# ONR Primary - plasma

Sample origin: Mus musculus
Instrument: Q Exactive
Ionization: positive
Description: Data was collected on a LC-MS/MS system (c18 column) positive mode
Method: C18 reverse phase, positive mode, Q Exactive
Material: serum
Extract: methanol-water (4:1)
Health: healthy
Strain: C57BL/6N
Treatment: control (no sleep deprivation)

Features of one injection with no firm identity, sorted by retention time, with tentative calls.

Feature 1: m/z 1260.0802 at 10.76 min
326.3064:6[C20H40NO2+] 350.3056:100[C22H40NO2+] 351.3091:9 352.3211:29[C22H42NO2+] 353.3244:3 628.5276:24 629.5316:4 654.5438:23 655.5367:4
Result: Tentative composition C80H143N2O8+.

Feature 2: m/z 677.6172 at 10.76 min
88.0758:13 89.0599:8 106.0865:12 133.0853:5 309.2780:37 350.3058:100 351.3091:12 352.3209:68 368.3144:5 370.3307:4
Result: Formula candidates: C42H81N2O4+ (score 0.29, explains 82%). Fragments with one fitting formula: 106.0865 C4H12NO2+, 89.0599 C4H9O2+, 88.0758 C4H10NO+.

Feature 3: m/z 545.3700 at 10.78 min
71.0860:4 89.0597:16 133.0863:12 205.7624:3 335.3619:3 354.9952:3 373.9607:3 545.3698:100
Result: Fragments with one fitting formula: 89.0597 C4H9O2+, 71.0860 C5H11+. Possible markers: 89.0597 (polyethylene glycol unit).

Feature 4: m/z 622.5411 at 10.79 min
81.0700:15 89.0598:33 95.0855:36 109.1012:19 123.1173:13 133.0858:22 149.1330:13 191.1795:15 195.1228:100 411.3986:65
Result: Fragments with one fitting formula: 149.1330 C11H17+, 123.1173 C9H15+, 109.1012 C8H13+, 95.0855 C7H11+, 89.0598 C4H9O2+, 81.0700 C6H9+. Possible markers: 89.0598 (polyethylene glycol unit).

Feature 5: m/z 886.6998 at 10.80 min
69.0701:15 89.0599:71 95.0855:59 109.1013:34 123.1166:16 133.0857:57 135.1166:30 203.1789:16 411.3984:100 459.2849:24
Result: Fragments with one fitting formula: 135.1166 C10H15+, 123.1166 C9H15+, 109.1013 C8H13+, 95.0855 C7H11+, 89.0599 C4H9O2+, 69.0701 C5H9+. Possible markers: 89.0599 (polyethylene glycol unit).

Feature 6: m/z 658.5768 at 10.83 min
59.0496:4[C3H7O+] 88.0759:6[C4H10NO+] 106.0862:17[C4H12NO2+] 127.8450:4 252.0578:4 350.3058:100[C22H40NO2+] 351.3077:15 352.3214:61[C22H42NO2+] 498.1584:4 506.9446:4
Result: Tentative composition C42H76NO4+.

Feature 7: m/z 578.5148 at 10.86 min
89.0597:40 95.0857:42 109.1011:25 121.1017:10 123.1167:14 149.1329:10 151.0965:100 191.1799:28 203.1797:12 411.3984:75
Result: Formula candidates: C36H68NO4+ (score 0.69, explains 67%). If C36H68NO4+: fragments: 203.1797 C15H23+, 191.1799 C14H23+, 151.0965 C6H15O4+, 149.1329 C11H17+, 123.1167 C9H15+, 121.1017 C9H13+, 109.1011 C8H13+, 95.0857 C7H11+.

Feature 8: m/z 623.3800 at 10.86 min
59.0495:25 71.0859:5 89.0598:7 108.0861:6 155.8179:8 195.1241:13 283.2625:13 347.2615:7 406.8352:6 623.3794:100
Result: Fragments with one fitting formula: 89.0598 C4H9O2+, 71.0859 C5H11+, 59.0495 C3H7O+. Possible markers: 89.0598 (polyethylene glycol unit).

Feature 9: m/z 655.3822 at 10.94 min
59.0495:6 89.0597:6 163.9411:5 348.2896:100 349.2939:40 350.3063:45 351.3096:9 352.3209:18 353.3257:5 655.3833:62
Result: Fragments with one fitting formula: 89.0597 C4H9O2+, 59.0495 C3H7O+.

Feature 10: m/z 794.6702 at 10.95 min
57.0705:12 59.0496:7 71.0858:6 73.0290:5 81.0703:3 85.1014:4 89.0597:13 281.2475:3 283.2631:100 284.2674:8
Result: Fragments with one fitting formula: 89.0597 C4H9O2+, 71.0858 C5H11+, 59.0496 C3H7O+, 57.0705 C4H9+.

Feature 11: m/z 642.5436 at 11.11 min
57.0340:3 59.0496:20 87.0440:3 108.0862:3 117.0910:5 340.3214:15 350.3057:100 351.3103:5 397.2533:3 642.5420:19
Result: Formula candidates: C41H72NO4+ (score 0.57, explains 73%). If C41H72NO4+: assigned ions: 350.3057 C22H40NO2+, 340.3214 C21H42NO2+, 117.0910 C6H13O2+, 59.0496 C3H7O+.

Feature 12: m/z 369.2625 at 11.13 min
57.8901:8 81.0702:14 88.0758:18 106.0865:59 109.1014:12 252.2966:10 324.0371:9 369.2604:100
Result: Fragments with one fitting formula: 109.1014 C8H13+, 106.0865 C4H12NO2+, 88.0758 C4H10NO+, 81.0702 C6H9+.

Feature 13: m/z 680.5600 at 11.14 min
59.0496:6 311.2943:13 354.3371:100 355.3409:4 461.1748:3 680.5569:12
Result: Formula candidates: C44H74NO4+ (score 0.64, explains 81%); C37H79NO7P+ (score 0.11, explains 81%). If C44H74NO4+: peaks explained: 354.3371 C22H44NO2+, 311.2943 C20H39O2+, 59.0496 C3H7O+.

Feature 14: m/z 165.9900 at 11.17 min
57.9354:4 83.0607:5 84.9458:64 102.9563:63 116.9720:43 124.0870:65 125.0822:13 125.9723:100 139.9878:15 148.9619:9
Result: Reads as inorganic or metal-containing ion.

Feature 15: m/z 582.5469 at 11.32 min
88.0758:19[C4H10NO+] 106.0866:16[C4H12NO2+] 115.9641:6 270.2424:54[C16H32NO2+] 281.2950:9 282.2801:36[C18H36NO+] 283.2605:7 298.2734:44[C18H36NO2+] 326.3056:100[C20H40NO2+] 354.3349:6
Result: Tentative composition C36H72NO4+.
Possible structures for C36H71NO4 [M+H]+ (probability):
  0.16 2-[hexadecanoyl(2-hydroxyethyl)amino]ethyl hexadecanoate, CCCCCCCCCCCCCCCC(=O)OCCN(CCO)C(=O)CCCCCCCCCCCCCCC
  0.84 other

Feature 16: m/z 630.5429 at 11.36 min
298.2751:2 326.3052:72[C20H40NO2+] 327.3086:8 352.3214:100[C22H42NO2+] 353.3267:11 630.5436:41[precursor]
Result: C38H73NNaO4+; most likely C38H73NO4 as [M+Na]+. No structure assigned. Likely class: Fatty Acyls. This ion alone may not settle the call.

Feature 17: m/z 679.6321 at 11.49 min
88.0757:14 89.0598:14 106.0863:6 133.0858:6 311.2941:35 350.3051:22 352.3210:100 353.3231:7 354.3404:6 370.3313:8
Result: Formula candidates: C42H83N2O4+ (score 0.50, explains 80%). Fragments with one fitting formula: 106.0863 C4H12NO2+, 89.0598 C4H9O2+, 88.0757 C4H10NO+.

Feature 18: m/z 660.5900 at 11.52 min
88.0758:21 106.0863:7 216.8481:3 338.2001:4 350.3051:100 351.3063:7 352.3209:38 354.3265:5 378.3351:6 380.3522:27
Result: Formula candidates: C42H78NO4+ (score 0.29, explains 66%). Fragments with one fitting formula: 106.0863 C4H12NO2+, 88.0758 C4H10NO+.

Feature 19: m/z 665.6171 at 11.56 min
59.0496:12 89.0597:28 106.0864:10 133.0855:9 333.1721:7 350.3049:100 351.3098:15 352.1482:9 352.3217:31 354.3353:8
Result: Formula candidates: C41H81N2O4+ (score 0.59, explains 69%). Top candidate: [M+H]+ of C41H80N2O4. If C41H81N2O4+: main product ions: 354.3353 C22H44NO2+, 352.3217 C22H42NO2+, 350.3049 C22H40NO2+, 106.0864 C4H12NO2+, 59.0496 C3H7O+.

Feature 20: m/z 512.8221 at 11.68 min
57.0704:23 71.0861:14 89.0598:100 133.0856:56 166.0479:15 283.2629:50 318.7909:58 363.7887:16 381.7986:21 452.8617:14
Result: Fragments with one fitting formula: 89.0598 C4H9O2+, 71.0861 C5H11+, 57.0704 C4H9+. Possible markers: 89.0598 (polyethylene glycol unit).

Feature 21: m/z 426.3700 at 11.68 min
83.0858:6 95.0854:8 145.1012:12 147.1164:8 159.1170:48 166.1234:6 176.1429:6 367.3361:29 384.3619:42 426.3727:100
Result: Fragments with one fitting formula: 159.1170 C12H15+, 147.1164 C11H15+, 145.1012 C11H13+, 95.0854 C7H11+, 83.0858 C6H11+.

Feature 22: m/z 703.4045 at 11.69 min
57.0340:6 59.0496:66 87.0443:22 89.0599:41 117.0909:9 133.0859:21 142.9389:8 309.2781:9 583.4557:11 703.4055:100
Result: Fragments with one fitting formula: 117.0909 C6H13O2+, 89.0599 C4H9O2+, 87.0443 C4H7O2+, 59.0496 C3H7O+, 57.0340 C3H5O+. Possible markers: 89.0599 (polyethylene glycol unit).

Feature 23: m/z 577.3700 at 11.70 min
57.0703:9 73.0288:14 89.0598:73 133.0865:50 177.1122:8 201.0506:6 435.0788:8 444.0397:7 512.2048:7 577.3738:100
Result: Formula candidates: C28H53N2O10+ (score 0.12, explains 64%). Fragments with one fitting formula: 89.0598 C4H9O2+, 73.0288 C3H5O2+, 57.0703 C4H9+. Possible markers: 89.0598 (polyethylene glycol unit).

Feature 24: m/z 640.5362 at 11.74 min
57.0703:24[C4H9+] 59.0497:29[C3H7O+] 71.0858:28[C5H11+] 73.0649:4[C4H9O+] 85.1011:21[C6H13+] 87.0442:5[C4H7O2+] 89.0598:100 117.0911:12[C6H13O2+] 133.0857:51 177.1122:20
Result: Tentatively CCCCCCCCCCCCCCCCCCOCCOCCOCCOCCOCCOCCOCCOCCO or a related isomer (C34H70O9, [M+NH4]+). Likely class: Organooxygen compounds.
Possible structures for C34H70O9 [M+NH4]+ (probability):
  0.60 CCCCCCCCCCCCCCCCCCOCCOCCOCCOCCOCCOCCOCCOCCO
  0.40 other

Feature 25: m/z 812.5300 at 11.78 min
67.0546:50[C5H7+] 79.0544:64[C6H7+] 81.0701:60[C6H9+] 91.0542:100[C7H7+] 93.0699:62[C7H9+] 95.0855:40[C7H11+] 105.0700:61[C8H9+] 119.0857:53[C9H11+] 131.0855:43[C10H11+] 385.2726:46[C25H37O3+]
Result: Tentative composition C47H74NO10+.

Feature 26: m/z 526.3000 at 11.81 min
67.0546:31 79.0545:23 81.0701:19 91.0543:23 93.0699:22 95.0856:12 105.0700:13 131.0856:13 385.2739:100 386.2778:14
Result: Formula candidates: C27H44NO9+ (score 0.77, explains 92%). If C27H44NO9+: main product ions: 385.2739 C25H37O3+, 131.0856 C10H11+, 105.0700 C8H9+, 95.0856 C7H11+, 93.0699 C7H9+, 91.0543 C7H7+, 81.0701 C6H9+, 79.0545 C6H7+, 67.0546 C5H7+.

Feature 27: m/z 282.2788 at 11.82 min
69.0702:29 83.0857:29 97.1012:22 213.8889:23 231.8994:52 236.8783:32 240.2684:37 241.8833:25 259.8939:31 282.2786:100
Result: The ion is C18H36NO+.

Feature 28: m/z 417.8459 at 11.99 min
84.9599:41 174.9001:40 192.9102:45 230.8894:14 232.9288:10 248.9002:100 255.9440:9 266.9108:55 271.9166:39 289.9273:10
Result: Reads as inorganic or metal-containing ion.

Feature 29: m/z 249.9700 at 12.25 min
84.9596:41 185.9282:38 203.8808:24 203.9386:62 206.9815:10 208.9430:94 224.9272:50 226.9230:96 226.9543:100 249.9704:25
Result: Reads as inorganic or metal-containing ion.

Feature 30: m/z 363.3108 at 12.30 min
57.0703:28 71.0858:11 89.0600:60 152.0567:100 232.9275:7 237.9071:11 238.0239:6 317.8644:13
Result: Fragments with one fitting formula: 89.0600 C4H9O2+, 71.0858 C5H11+, 57.0703 C4H9+. Possible markers: 89.0600 (polyethylene glycol unit).

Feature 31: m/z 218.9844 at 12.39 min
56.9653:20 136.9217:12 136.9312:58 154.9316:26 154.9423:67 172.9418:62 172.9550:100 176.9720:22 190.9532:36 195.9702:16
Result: Reads as inorganic or metal-containing ion.
